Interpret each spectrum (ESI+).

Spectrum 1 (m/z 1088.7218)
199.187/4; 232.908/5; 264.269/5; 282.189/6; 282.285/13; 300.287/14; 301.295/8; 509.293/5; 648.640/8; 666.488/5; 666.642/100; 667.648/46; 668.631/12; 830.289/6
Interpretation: Tentative composition C54H107NO18P+. Class: Sphingolipids. RT 395 s.
Candidates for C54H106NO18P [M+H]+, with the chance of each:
  MIPC t18:0/24:0, CCCCCCCCCCCCCCCCCCCCCCC(O)C(=O)NC(COP(=O)(O)OC1C(O)C(O)C(O)C(O)C1OC1OC(CO)C(O)C(O)C1O)C(O)C(O)CCCCCCCCCCCCCC 15%
  something else 85%
Fragment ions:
  264.269: C18H34N+
  509.293: C31H41O6+
  666.642: C42H84NO4+

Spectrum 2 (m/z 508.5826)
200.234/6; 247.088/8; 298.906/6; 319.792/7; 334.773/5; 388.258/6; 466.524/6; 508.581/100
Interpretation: Tentative composition C35H74N+. This scan alone may not settle the call. RT 414 s.

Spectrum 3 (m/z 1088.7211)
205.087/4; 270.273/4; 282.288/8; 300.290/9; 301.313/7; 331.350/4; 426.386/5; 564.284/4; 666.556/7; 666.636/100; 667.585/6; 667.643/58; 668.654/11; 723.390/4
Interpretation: Tentative composition C54H107NO18P+. This scan alone may not settle the call. RT 396 s.
Candidates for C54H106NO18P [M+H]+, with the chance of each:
  MIPC t18:0/24:0, CCCCCCCCCCCCCCCCCCCCCCC(O)C(=O)NC(COP(=O)(O)OC1C(O)C(O)C(O)C(O)C1OC1OC(CO)C(O)C(O)C1O)C(O)C(O)CCCCCCCCCCCCCC 12%
  something else 88%
Fragment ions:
  205.087: C12H13O3+
  300.290: C18H38NO2+
  301.313: C19H41O2+
  667.585: C41H80O4P+
  668.654: C42H86NO4+

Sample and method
Mass spectrometer: maXis
This injection: run type: blank; method: C18 reversed phase, ESI positive, maXis Q-TOF
Title: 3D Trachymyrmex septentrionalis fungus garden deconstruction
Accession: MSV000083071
